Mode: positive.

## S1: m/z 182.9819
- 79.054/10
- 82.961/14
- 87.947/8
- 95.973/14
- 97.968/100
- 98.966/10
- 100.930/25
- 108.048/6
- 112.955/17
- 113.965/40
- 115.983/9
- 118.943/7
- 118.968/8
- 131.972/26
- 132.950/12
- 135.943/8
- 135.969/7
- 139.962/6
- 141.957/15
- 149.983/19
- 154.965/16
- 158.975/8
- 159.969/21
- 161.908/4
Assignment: Reads as inorganic or metal-containing ion. Observed at 127 s.

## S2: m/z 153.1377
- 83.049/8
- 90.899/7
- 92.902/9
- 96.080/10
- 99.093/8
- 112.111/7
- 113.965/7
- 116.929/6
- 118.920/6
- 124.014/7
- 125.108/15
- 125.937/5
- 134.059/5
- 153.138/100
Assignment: Ion formula C9H17N2+; adduct and structure open. A better scan would help confirm this. Observed at 134 s.

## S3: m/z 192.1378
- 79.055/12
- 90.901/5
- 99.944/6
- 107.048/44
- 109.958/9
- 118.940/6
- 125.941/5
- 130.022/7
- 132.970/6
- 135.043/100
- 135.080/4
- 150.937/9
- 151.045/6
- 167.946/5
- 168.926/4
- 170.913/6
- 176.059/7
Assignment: Ion formula C12H18NO+; adduct and structure open. A better scan would help confirm this. Much of the strong signal is not assigned to this ion. Observed at 139 s.

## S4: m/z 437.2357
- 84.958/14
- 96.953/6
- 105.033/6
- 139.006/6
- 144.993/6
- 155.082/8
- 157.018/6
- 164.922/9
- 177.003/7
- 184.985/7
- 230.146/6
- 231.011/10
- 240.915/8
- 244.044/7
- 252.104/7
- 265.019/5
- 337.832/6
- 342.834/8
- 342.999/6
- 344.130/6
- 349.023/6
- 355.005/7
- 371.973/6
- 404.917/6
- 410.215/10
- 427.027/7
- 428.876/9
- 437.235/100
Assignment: Best ion formula, uncertain: C19H34N4NaO6+. This ion alone may not settle the call. Observed at 151 s.

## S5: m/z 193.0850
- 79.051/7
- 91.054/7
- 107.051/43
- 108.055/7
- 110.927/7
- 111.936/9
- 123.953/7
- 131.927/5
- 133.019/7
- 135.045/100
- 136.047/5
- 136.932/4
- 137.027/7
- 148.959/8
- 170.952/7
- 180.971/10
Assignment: Ion formula C11H13O3+; adduct and structure open. A better scan would help confirm this. Observed at 152 s.
Ranked candidates for C11H12O3 [M+H]+: Piperonyl acetone, CC(=O)CCc1ccc2c(c1)OCO2 (0.18); none of these (0.82)
Annotated peaks: m/z 135.045 C8H7O2+ (loss of C3H6O); m/z 91.054 C7H7+

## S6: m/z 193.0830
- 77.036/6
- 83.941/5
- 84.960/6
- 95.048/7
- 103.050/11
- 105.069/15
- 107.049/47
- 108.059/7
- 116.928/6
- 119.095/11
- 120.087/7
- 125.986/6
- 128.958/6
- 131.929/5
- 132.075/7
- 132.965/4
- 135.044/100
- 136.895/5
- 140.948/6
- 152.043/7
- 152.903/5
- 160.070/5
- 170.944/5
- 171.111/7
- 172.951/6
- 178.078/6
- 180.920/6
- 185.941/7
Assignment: Best ion formula, uncertain: C9H14NaO3+. A better scan would help confirm this. Observed at 153 s.

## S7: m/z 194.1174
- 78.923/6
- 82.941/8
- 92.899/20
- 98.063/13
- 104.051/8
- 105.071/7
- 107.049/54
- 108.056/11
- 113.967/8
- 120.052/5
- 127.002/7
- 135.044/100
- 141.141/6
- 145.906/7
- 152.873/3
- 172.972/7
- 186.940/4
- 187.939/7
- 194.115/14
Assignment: Ion formula C11H16NO2+; adduct and structure open. A better scan would help confirm this. Observed at 162 s.
Ranked candidates for C11H16NO2 [M]+: (4-carboxyphenyl)methyl-trimethylazanium, C[N+](C)(C)Cc1ccc(C(=O)O)cc1 (0.24); none of these (0.76)
Annotated peaks: m/z 194.115 C11H16NO2+ precursor; m/z 135.044 C8H7O2+ (loss of C3H9N); m/z 107.049 C7H7O+ (loss of C4H9NO); m/z 105.071 C8H9+ (loss of C3H7NO2)

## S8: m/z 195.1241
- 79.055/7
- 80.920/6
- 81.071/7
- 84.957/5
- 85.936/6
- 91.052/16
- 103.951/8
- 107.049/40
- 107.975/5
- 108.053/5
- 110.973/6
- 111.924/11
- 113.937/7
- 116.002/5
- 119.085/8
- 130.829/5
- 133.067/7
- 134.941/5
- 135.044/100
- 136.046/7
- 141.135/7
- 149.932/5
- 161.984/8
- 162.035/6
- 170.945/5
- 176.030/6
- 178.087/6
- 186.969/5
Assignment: Fragments with one fitting formula: 119.085 C9H11+. Observed at 163 s.

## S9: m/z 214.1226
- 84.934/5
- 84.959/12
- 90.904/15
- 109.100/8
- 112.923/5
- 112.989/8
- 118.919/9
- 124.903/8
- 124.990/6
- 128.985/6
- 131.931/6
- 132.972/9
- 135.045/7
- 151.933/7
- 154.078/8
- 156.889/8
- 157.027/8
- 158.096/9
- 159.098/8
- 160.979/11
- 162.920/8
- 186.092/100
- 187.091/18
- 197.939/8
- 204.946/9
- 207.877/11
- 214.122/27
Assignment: Likely formula C14H15NO ([M+H]+, ion C14H16NO+). Observed at 173 s.
Annotated peaks: m/z 214.122 C14H16NO+ precursor; m/z 186.092 C12H12NO+ (loss of C2H4); m/z 158.096 C11H12N+ (loss of C3H4O); m/z 109.100 C8H13+

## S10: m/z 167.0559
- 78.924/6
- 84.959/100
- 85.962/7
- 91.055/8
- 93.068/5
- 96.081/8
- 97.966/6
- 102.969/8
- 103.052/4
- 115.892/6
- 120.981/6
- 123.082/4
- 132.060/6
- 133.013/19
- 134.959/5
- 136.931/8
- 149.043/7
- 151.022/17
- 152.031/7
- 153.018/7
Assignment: Best ion formula, uncertain: C5H11O6+. A better scan would help confirm this. Much of the strong signal is not assigned to this ion. Observed at 174 s.

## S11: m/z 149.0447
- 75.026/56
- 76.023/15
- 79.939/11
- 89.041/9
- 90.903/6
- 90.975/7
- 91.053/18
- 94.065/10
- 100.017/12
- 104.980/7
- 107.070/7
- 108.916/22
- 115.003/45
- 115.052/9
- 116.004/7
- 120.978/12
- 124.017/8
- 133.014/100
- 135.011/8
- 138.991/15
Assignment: Best ion formula, uncertain: C6H13S2+. A better scan would help confirm this. Observed at 175 s.

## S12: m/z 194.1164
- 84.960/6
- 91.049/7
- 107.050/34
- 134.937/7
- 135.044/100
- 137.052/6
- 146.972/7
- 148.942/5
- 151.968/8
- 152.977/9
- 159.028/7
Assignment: Ion formula C11H16NO2+; adduct and structure open. A better scan would help confirm this. Observed at 212 s.
Ranked candidates for C11H16NO2 [M]+: (4-carboxyphenyl)methyl-trimethylazanium, C[N+](C)(C)Cc1ccc(C(=O)O)cc1 (0.24); none of these (0.76)
Annotated peaks: m/z 135.044 C8H7O2+ (loss of C3H9N); m/z 107.050 C7H7O+ (loss of C4H9NO)

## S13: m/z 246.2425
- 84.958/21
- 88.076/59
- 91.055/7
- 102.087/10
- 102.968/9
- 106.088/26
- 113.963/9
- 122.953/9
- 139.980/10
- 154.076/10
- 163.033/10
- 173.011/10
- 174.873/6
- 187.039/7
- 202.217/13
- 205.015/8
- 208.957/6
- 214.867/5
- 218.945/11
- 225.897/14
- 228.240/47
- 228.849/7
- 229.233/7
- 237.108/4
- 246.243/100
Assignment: Ion formula C14H32NO2+; adduct and structure open. Observed at 218 s.

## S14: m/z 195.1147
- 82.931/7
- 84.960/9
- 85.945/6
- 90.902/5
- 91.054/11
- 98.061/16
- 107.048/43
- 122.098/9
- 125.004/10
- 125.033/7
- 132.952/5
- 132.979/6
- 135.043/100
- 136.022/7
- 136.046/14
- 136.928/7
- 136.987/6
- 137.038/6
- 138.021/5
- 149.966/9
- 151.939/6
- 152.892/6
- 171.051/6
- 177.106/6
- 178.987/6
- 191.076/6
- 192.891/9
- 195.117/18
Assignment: Fragments with one fitting formula: 98.061 C5H8NO+, 91.054 C7H7+. Observed at 221 s.

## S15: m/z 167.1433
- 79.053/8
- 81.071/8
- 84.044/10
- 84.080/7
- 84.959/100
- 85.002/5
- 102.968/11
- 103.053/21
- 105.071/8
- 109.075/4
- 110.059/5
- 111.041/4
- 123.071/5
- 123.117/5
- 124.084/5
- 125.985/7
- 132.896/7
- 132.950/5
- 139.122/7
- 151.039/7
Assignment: Best ion formula, uncertain: C11H19O+. This spectrum alone may not be enough to confirm it. Much of the strong signal is not assigned to this ion. Observed at 246 s.

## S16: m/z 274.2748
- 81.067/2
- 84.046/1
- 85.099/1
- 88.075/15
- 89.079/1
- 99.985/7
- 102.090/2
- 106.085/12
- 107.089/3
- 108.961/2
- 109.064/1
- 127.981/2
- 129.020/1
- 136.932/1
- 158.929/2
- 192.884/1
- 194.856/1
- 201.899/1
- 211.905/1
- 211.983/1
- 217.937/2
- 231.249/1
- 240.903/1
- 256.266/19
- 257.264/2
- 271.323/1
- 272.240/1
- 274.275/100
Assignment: Likely formula C16H35NO2 ([M+H]+, ion C16H36NO2+). Observed at 262 s.

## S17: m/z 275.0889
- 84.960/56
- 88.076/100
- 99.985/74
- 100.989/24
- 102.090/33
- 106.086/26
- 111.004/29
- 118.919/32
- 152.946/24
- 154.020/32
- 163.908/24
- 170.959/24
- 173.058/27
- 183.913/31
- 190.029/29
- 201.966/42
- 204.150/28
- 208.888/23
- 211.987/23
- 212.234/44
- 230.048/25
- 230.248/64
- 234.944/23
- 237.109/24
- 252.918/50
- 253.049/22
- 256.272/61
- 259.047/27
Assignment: Fragments with one fitting formula: 106.086 C4H12NO2+, 88.076 C4H10NO+. Observed at 267 s.

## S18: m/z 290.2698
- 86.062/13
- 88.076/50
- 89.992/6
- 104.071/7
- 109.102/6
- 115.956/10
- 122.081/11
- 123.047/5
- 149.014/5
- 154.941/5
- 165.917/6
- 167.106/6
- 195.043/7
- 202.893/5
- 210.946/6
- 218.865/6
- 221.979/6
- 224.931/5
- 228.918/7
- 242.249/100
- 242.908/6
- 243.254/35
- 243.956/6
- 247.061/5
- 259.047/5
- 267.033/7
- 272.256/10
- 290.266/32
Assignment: Best ion formula, uncertain: C16H36NO3+. Observed at 269 s.
Annotated peaks: m/z 290.266 C16H36NO3+ precursor; m/z 242.249 C15H32NO+ (loss of CH4O2); m/z 122.081 C4H12NO3+; m/z 109.102 C8H13+; m/z 104.071 C4H10NO2+; m/z 88.076 C4H10NO+

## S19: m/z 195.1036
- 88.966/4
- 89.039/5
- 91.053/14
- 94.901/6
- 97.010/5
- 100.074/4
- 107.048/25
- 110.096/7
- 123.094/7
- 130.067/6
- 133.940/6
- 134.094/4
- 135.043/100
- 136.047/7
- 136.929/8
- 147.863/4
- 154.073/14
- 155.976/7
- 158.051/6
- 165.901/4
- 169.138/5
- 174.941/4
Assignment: No confident match or formula. Observed at 271 s.

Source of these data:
Acquired on: maXis
Method: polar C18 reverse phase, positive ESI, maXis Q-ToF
Run type: blank
Study: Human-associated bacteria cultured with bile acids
